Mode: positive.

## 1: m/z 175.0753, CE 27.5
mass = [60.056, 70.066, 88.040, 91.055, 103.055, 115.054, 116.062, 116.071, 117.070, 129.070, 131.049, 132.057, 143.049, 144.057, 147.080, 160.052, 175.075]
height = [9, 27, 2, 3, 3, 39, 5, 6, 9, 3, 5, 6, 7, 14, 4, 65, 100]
Mass differences fit CH4O to 143.049, C2H4O2 to 115.054. Small ions: 143.049 C10H7O+, 117.070 C9H9+, 115.054 C9H7+.

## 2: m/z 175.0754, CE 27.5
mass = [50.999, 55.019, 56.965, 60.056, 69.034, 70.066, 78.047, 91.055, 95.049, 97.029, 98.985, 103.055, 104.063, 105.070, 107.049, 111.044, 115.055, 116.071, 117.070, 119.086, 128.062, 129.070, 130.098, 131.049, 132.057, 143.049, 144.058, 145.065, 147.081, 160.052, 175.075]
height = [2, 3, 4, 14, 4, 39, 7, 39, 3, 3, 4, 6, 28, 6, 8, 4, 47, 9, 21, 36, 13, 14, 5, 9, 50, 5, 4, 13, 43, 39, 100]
Mass differences fit CO to 147.081, CH2O to 145.065, CH2O2 to 129.070, C2H4O2 to 115.055. Small ions: 145.065 C10H9O+, 143.049 C10H7O+, 131.049 C9H7O+, 129.070 C10H9+, 119.086 C9H11+, 117.070 C9H9+, 115.055 C9H7+, 107.049 C7H7O+, 105.070 C8H9+, 103.055 C8H7+, 97.029 C5H5O2+, 95.049 C6H7O+, 91.055 C7H7+. Commonly read as 91.055 (benzyl or tropylium), though other structures fit.

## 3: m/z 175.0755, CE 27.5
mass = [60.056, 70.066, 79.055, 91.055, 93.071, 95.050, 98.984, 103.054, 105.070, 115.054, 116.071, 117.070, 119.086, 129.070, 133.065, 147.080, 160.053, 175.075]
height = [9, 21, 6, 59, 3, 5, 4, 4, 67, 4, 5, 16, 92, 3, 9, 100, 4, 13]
Mass differences fit CO to 147.080. Small ions: 119.086 C9H11+, 117.070 C9H9+, 105.070 C8H9+, 91.055 C7H7+. Commonly read as 91.055 (benzyl or tropylium), though other structures fit.

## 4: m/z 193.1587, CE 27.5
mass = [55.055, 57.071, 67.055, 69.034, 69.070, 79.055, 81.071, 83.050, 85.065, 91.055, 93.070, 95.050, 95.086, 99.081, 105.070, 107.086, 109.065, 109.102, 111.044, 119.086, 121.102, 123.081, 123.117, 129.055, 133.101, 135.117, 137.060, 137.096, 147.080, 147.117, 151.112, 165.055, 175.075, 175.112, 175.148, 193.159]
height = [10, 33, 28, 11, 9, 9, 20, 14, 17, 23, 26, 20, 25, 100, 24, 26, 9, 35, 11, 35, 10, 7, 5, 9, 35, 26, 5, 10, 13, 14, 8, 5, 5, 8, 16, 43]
annotation = ["C4H7+", "C4H9+", "C5H7+", "C4H5O+", "C5H9+", "C6H7+", "C6H9+", "C5H7O+", "C5H9O+", "C7H7+", "C7H9+", "C6H7O+ (C7H14 lost)", "C7H11+ (C6H10O lost)", "C6H11O+ (C7H10 lost)", "C8H9+ (C5H12O lost)", "C8H11+ (C5H10O lost)", "C7H9O+ (C6H12 lost)", "C8H13+ (C5H8O lost)", "", "C9H11+ (C4H10O lost)", "C9H13+ (C4H8O lost)", "C8H11O+ (C5H10 lost)", "C9H15+ (C4H6O lost)", "", "C10H13+ (C3H8O lost)", "C10H15+ (C3H6O lost)", "", "C9H13O+ (C4H8 lost)", "", "C11H15+ (C2H6O lost)", "C10H15O+ (C3H6 lost)", "", "", "", "C13H19+ (H2O lost)", "C13H21O+ (precursor)"]
Likely formula C13H20O ([M+H]+, ion C13H21O+).
Structure candidates for C13H20O [M+H]+, most likely first: Ionone, CC(=O)C=CC1C(C)=CCCC1(C)C (0.13) | pseudoionone, CC(=O)C=CC=C(C)CCC=C(C)C (0.13) | Edulan II, CC1CC=C2C(C)(C)CC=CC2(C)O1 (0.03) | none of these (0.71)

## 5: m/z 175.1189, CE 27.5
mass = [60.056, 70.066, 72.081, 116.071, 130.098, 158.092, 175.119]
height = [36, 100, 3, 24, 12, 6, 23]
annotation = ["", "C4H8N+", "", "C5H10NO2+ (CH5N3 lost)", "C5H12N3O+ (CH3NO lost)", "C6H12N3O2+ (NH3 lost)", "C6H15N4O2+ (precursor)"]
Tentatively Arginine, NC(N)=NCCCC(N)C(=O)O (C6H14N4O2, [M+H]+).
Structure candidates for C6H14N4O2 [M+H]+, most likely first: Arginine, NC(N)=NCCCC(N)C(=O)O (0.69) | none of these (0.31)

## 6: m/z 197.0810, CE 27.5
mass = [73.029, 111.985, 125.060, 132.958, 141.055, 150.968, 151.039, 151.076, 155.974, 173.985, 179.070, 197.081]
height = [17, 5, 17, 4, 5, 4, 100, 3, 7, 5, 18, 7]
annotation = ["C3H5O2+", "", "C7H9O2+ (C3H4O2 lost)", "", "C7H9O3+ (C3H4O lost)", "", "C8H7O3+ (C2H6O lost)", "", "", "", "C10H11O3+ (H2O lost)", "C10H13O4+ (precursor)"]
Tentatively beta-Hydroxypropiovanillone, COc1cc(C(=O)CCO)ccc1O (C10H12O4, [M+H]+).
Structure candidates for C10H12O4 [M+H]+, most likely first: beta-Hydroxypropiovanillone, COc1cc(C(=O)CCO)ccc1O (0.62) | none of these (0.38)

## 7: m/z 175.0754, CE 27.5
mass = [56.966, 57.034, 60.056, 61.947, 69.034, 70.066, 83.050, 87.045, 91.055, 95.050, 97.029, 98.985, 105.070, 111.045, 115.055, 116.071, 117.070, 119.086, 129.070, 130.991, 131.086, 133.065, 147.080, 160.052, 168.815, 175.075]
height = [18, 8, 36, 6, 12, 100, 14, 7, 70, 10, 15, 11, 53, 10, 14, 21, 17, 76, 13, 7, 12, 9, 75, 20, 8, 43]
Mass differences fit CO to 147.080, CH2O2 to 129.070, C2H4O2 to 115.055, C6H6 to 97.029. Small ions: 131.086 C10H11+, 129.070 C10H9+, 119.086 C9H11+, 117.070 C9H9+, 115.055 C9H7+, 111.045 C6H7O2+, 105.070 C8H9+, 97.029 C5H5O2+, 95.050 C6H7O+, 91.055 C7H7+. Commonly read as 91.055 (benzyl or tropylium), though other structures fit.

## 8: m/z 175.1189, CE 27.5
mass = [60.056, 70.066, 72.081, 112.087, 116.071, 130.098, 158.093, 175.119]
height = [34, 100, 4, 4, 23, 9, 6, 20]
annotation = ["", "C4H8N+", "", "C5H10N3+ (CH5NO2 lost)", "C5H10NO2+ (CH5N3 lost)", "C5H12N3O+ (CH3NO lost)", "C6H12N3O2+ (NH3 lost)", "C6H15N4O2+ (precursor)"]
Tentatively Arginine, NC(N)=NCCCC(N)C(=O)O (C6H14N4O2, [M+H]+).
Structure candidates for C6H14N4O2 [M+H]+, most likely first: Arginine, NC(N)=NCCCC(N)C(=O)O (0.70) | none of these (0.30)

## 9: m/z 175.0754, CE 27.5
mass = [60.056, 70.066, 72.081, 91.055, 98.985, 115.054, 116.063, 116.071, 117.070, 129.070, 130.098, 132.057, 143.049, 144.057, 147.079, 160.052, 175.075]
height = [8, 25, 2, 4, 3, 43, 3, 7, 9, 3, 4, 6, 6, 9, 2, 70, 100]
Mass differences fit C2H4O2 to 115.054. Small ions: 117.070 C9H9+, 115.054 C9H7+, 91.055 C7H7+.

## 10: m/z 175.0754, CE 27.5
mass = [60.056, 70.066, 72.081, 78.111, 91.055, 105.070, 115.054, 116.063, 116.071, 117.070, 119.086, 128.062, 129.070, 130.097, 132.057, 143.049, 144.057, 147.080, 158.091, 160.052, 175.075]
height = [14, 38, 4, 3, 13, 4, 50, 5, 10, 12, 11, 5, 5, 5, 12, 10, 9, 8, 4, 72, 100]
Mass differences fit CO to 147.080, CH4O to 143.049, C2H4O2 to 115.054. Small ions: 130.097 C5H12N3O+, 129.070 C10H9+, 119.086 C9H11+, 117.070 C9H9+, 115.054 C9H7+, 105.070 C8H9+, 91.055 C7H7+. Commonly read as 91.055 (benzyl or tropylium), though other structures fit.

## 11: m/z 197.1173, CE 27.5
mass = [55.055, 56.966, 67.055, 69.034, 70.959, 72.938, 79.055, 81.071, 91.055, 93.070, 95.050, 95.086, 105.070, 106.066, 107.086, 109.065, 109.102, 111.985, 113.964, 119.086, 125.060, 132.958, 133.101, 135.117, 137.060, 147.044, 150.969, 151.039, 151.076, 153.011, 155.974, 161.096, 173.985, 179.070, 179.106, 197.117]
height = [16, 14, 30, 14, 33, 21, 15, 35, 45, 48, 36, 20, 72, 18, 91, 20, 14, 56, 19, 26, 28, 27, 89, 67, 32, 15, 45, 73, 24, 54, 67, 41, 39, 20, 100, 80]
annotation = ["C4H7+", "", "C5H7+", "C4H5O+", "", "", "C6H7+", "C6H9+", "C7H7+", "C7H9+", "C6H7O+", "C7H11+", "C8H9+ (C3H8O3 lost)", "", "C8H11+ (C3H6O3 lost)", "C7H9O+ (C4H8O2 lost)", "C8H13+ (C3H4O3 lost)", "", "", "C9H11+ (C2H6O3 lost)", "C7H9O2+ (C4H8O lost)", "", "C10H13+ (CH2O2 + H2O lost)", "C10H15+ (CH2O3 lost)", "C8H9O2+ (C3H8O lost)", "", "", "", "C9H11O2+ (C2H6O lost)", "", "", "C11H13O+ (2 H2O lost)", "", "", "C11H15O2+ (H2O lost)", "C11H17O3+ (precursor)"]
Tentatively Loliolide, CC1(C)CC(O)CC2(C)OC(=O)C=C12 (C11H16O3, [M+H]+).
Structure candidates for C11H16O3 [M+H]+, most likely first: Loliolide, CC1(C)CC(O)CC2(C)OC(=O)C=C12 (0.69) | CC1C2CC(C1CO)C1C(=O)OCC21 (0.05) | none of these (0.26)

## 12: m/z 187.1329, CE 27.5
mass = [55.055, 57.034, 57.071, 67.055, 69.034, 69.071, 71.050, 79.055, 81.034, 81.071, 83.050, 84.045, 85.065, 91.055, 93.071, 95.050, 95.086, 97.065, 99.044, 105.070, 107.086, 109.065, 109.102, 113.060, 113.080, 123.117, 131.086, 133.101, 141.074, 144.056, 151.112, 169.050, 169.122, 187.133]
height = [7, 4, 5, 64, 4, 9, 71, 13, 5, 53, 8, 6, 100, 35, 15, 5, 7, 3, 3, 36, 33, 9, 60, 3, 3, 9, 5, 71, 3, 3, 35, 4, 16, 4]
annotation = ["C4H7+", "", "C4H9+", "C5H7+", "", "C5H9+", "C4H7O+", "C6H7+", "C5H5O+", "C6H9+", "C5H7O+", "", "C5H9O+", "C7H7+ (C3H12O3 lost)", "C7H9+ (C3H10O3 lost)", "C6H7O+ (C4H12O2 lost)", "C7H11+ (C3H8O3 lost)", "", "", "C8H9+ (C2H10O3 lost)", "C8H11+ (C2H8O3 lost)", "C7H9O+ (C3H10O2 lost)", "C8H13+ (C2H6O3 lost)", "", "", "C9H15+ (CH2O2 + H2O lost)", "", "C10H13+ (3 H2O lost)", "", "", "C10H15O+ (2 H2O lost)", "", "C10H17O2+ (H2O lost)", "C10H19O3+ (precursor)"]
Likely formula C10H18O3 ([M+H]+, ion C10H19O3+).

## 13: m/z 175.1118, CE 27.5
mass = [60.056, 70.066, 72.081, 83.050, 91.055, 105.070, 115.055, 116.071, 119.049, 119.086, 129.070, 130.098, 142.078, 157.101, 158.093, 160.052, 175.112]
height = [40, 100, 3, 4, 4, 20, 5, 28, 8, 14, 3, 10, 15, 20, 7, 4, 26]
Mass differences fit H2O to 157.101. Small ions: 119.086 C9H11+, 105.070 C8H9+.

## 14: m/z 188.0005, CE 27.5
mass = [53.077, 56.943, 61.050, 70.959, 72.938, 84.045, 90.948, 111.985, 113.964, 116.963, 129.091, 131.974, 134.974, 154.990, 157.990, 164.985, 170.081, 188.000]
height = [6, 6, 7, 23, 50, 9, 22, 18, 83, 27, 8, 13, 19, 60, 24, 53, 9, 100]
Likely inorganic or metal-containing ion.

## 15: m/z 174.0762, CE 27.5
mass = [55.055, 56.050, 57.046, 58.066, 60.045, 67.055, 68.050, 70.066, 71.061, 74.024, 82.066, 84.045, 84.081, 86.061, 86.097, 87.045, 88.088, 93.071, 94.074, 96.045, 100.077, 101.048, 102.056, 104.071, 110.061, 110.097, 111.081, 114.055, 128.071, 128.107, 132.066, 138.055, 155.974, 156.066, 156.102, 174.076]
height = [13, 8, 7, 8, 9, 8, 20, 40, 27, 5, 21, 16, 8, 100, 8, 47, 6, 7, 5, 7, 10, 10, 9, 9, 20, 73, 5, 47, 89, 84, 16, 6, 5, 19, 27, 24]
annotation = ["C4H7+", "C3H6N+", "", "C3H8N+", "C2H6NO+", "C5H7+", "C4H6N+", "C4H8N+", "", "C2H4NO2+", "C5H8N+ (C2H4O4 lost)", "C4H6NO+ (C3H6O3 lost)", "C5H10N+ (C2H2O4 lost)", "C4H8NO+ (C3H4O3 lost)", "C5H12N+ (C2O4 lost)", "C4H7O2+ (C3H5NO2 lost)", "", "", "", "C5H6NO+ (C2H6O3 lost)", "C5H10NO+ (C2H2O3 lost)", "", "C4H8NO2+ (C3H4O2 lost)", "C4H10NO2+ (C3H2O2 lost)", "C6H8NO+ (CH2O2 + H2O lost)", "", "", "C5H8NO2+ (C2H4O2 lost)", "C6H10NO2+ (CH2O2 lost)", "", "C5H10NO3+ (C2H2O lost)", "C7H8NO2+ (2 H2O lost)", "", "C7H10NO3+ (H2O lost)", "", "C7H12NO4+ (precursor)"]
Likely formula C7H11NO4 ([M+H]+, ion C7H12NO4+).
Structure candidates for C7H11NO4 [M+H]+, most likely first: CC(=O)C(=O)NCCCC(=O)O (in silico) (0.13) | 2-(2-oxobutanoylamino)propanoic acid, CCC(=O)C(=O)NC(C)C(=O)O (0.06) | none of these (0.81)

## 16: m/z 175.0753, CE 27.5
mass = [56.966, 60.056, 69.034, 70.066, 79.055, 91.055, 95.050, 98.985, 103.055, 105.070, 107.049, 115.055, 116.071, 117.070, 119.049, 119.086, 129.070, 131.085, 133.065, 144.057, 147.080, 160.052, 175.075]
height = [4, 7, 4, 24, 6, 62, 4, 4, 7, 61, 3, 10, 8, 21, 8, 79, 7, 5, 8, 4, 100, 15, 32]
Mass differences fit CO to 147.080. Small ions: 129.070 C10H9+, 119.086 C9H11+, 117.070 C9H9+, 115.055 C9H7+, 105.070 C8H9+, 91.055 C7H7+, 79.055 C6H7+. Commonly read as 91.055 (benzyl or tropylium), though other structures fit.

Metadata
Species named by the depositors: Ginkgo biloba
Instrument: Q Exactive
Project: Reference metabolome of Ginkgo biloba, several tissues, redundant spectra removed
